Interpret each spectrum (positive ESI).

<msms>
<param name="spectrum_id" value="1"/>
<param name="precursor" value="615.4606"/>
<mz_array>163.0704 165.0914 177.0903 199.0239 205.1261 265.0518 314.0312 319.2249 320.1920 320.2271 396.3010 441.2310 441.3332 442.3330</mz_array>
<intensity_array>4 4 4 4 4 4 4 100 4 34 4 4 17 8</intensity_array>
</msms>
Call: Tentative composition C36H64NaO6+. A better scan would help confirm this. Estimated probability 0.89. It comes off at 436 s.
Fragment ions: m/z 165.0914 C10H13O2+; m/z 441.3332 C27H46NaO3+

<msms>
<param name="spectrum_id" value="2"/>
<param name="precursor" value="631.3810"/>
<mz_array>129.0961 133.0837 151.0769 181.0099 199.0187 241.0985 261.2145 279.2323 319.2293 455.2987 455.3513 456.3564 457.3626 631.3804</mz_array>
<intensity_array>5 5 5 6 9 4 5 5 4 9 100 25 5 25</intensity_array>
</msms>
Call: Ion C34H56NaO9+, likely [M+Na]+ of C34H56O9; structure open. Estimated probability 0.80. It comes off at 438 s.
Fragment ions: m/z 181.0099 C6H6NaO5+; m/z 279.2323 C18H31O2+; m/z 631.3804 C34H56NaO9+ precursor

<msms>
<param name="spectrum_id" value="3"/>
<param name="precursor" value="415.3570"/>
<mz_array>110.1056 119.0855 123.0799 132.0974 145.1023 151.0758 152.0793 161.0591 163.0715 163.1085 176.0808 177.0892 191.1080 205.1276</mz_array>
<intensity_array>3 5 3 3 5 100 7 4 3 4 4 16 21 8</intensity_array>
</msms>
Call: Fragments with one fitting formula: 151.0758 C9H11O2+. Tentative formulas, best first: C28H47O2+ (score 0.43, explains 32%). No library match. It comes off at 438 s.

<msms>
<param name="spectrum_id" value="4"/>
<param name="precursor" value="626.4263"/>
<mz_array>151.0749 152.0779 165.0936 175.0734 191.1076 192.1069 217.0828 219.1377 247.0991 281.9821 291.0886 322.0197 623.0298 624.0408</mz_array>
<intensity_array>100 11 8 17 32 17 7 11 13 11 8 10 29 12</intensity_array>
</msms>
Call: Tentative composition C34H60NO9+. It comes off at 442 s.

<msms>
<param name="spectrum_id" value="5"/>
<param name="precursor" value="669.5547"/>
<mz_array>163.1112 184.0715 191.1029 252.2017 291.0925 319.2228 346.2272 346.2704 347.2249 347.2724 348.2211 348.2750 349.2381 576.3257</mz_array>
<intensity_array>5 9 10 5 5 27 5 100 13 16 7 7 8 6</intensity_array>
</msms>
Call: Tentative composition C40H74N2NaO4+. A better scan would help confirm this. Estimated probability 0.85. It comes off at 443 s.
Fragment ions: m/z 163.1112 C11H15O+; m/z 319.2228 C18H32NaO3+; m/z 346.2704 C20H37NNaO2+; m/z 349.2381 C21H33O4+

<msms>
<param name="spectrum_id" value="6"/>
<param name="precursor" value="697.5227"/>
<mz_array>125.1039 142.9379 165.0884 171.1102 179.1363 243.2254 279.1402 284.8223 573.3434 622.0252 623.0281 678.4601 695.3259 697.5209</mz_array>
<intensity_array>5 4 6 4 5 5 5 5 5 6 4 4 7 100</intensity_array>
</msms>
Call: Tentative composition C37H75N2NaO6P+. This ion alone may not settle the call. It comes off at 450 s.

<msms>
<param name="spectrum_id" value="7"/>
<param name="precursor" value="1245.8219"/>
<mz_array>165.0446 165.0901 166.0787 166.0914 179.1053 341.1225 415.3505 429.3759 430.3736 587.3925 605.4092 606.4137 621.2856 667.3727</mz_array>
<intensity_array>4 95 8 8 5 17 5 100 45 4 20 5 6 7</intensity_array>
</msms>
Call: Tentative composition C70H117O18+. This ion alone may not settle the call. It comes off at 450 s.

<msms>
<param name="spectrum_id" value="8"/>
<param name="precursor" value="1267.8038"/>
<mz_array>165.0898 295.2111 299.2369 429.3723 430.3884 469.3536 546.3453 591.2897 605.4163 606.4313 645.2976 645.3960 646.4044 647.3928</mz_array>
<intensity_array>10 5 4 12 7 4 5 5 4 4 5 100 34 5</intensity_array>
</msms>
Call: Tentative composition C70H116NaO18+. Some main peaks are unassigned, so the spectrum may be mixed. It comes off at 450 s.

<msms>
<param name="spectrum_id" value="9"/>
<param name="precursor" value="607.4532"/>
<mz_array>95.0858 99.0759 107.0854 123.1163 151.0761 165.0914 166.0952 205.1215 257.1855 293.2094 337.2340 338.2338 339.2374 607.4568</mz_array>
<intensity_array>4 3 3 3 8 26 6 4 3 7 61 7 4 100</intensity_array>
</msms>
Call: Tentative composition C34H64NaO7+. It comes off at 455 s.
Fragment ions: m/z 95.0858 C7H11+; m/z 107.0854 C8H11+; m/z 123.1163 C9H15+; m/z 165.0914 C10H13O2+; m/z 205.1215 C13H17O2+; m/z 257.1855 C16H26NaO+; m/z 337.2340 C18H34NaO4+; m/z 607.4568 C34H64NaO7+ precursor

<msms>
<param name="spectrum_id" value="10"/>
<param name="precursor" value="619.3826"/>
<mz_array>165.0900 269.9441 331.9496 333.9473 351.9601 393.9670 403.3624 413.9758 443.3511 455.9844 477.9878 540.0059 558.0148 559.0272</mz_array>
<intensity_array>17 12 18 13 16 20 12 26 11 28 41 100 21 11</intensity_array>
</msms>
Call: Tentative composition C35H55O9+. Some main peaks are unassigned, so the spectrum may be mixed. It comes off at 456 s.

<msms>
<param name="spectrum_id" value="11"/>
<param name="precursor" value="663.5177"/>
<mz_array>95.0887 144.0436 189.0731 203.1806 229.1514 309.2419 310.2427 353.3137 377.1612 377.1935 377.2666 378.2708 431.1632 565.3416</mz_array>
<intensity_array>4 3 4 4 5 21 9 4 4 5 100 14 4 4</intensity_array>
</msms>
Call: Tentative composition C38H72NaO7+. Estimated probability 0.51. It comes off at 466 s.
Fragment ions: m/z 189.0731 C6H14NaO5+; m/z 309.2419 C19H33O3+; m/z 377.2666 C21H38NaO4+

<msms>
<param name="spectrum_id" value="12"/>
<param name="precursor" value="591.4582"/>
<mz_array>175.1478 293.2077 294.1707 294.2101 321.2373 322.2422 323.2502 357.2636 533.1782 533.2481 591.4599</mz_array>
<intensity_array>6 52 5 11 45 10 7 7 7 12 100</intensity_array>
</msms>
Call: Tentative composition C34H64NaO6+. A better scan would help confirm this. Estimated probability 0.73. It comes off at 512 s.
Fragment ions: m/z 175.1478 C13H19+; m/z 293.2077 C16H30NaO3+; m/z 321.2373 C18H34NaO3+; m/z 357.2636 C20H37O5+; m/z 591.4599 C34H64NaO6+ precursor

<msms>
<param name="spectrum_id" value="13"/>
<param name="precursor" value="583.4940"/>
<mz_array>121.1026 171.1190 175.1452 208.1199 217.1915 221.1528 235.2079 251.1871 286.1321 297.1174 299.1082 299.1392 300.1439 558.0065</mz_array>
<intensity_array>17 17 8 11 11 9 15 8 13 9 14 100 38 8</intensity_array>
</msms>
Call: No confident formula. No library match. It comes off at 560 s.

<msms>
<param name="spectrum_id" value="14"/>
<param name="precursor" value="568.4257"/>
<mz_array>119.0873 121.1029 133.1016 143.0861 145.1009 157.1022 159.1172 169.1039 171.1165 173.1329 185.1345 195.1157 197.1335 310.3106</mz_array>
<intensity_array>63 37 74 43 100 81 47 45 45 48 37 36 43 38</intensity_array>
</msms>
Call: Fragments with one fitting formula: 173.1329 C13H17+, 171.1165 C13H15+, 159.1172 C12H15+, 145.1009 C11H13+, 143.0861 C11H11+, 133.1016 C10H13+. No confident formula. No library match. It comes off at 584 s.

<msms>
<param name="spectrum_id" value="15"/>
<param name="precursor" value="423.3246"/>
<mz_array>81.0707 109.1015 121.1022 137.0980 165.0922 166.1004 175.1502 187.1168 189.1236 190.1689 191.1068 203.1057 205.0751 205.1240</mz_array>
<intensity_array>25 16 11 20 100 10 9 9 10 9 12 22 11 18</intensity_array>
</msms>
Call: Tentative composition C29H43O2+. It comes off at 590 s.

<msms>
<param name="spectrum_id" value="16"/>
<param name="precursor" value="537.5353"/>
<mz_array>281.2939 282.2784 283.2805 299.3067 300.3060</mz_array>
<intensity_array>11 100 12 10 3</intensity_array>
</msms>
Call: [M+H]+ of C34H68N2O2; a weak lead is N-[2-(hexadecanoylamino)ethyl]hexadecanamide, CCCCCCCCCCCCCCCC(=O)NCCNC(=O)CCCCCCCCCCCCCCC or something close to it. Likely class: Fatty Acyls. Estimated probability 0.68. It comes off at 609 s.
Fragment ions: m/z 281.2939 C18H37N2+; m/z 282.2784 C18H36NO+; m/z 299.3067 C18H39N2O+
Ranked candidates for C34H68N2O2 [M+H]+: N-[2-(hexadecanoylamino)ethyl]hexadecanamide, CCCCCCCCCCCCCCCC(=O)NCCNC(=O)CCCCCCCCCCCCCCC (0.68); other (0.32)

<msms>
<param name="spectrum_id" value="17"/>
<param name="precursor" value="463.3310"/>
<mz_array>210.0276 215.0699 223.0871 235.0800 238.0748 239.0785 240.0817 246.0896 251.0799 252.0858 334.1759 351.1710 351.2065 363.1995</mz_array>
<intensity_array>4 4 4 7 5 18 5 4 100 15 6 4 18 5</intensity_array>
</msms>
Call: Ion C30H43N2O2+, likely [M+H]+ of C30H42N2O2; structure open. Likely class: Anthracenes. A better scan would help confirm this. Estimated probability 0.86. It comes off at 640 s.
Fragment ions: m/z 223.0871 C14H11N2O+; m/z 246.0896 C17H12NO+; m/z 251.0799 C15H11N2O2+; m/z 351.2065 C22H27N2O2+
Ranked candidates for C30H42N2O2 [M+H]+: 1,4-bis(2-ethylhexylamino)anthracene-9,10-dione, CCCCC(CC)CNc1ccc(NCC(CC)CCCC)c2c1C(=O)c1ccccc1C2=O (0.15); 1,4-bis(octylamino)anthracene-9,10-dione, CCCCCCCCNc1ccc(NCCCCCCCC)c2c1C(=O)c1ccccc1C2=O (0.12); other (0.73)

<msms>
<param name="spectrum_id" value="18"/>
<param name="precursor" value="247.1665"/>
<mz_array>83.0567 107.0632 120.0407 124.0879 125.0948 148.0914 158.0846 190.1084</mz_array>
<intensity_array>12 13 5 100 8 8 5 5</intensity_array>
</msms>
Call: Tentative composition C12H19N6+. A better scan would help confirm this. It comes off at 801 s.

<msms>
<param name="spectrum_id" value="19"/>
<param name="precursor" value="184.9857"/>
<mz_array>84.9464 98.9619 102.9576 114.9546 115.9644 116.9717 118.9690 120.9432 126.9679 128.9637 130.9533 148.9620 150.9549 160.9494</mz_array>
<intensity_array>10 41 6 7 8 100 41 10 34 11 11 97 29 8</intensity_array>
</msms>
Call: Likely inorganic or metal-containing ion. Estimated probability 0.80. It comes off at 820 s.

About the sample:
Source: Mus musculus
Acquired on: maXis
Preparation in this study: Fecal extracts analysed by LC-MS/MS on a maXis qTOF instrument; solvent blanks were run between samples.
Material: feces
Treatment: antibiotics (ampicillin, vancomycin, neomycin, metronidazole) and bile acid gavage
Method: maXis qTOF, LC-MS/MS
Project: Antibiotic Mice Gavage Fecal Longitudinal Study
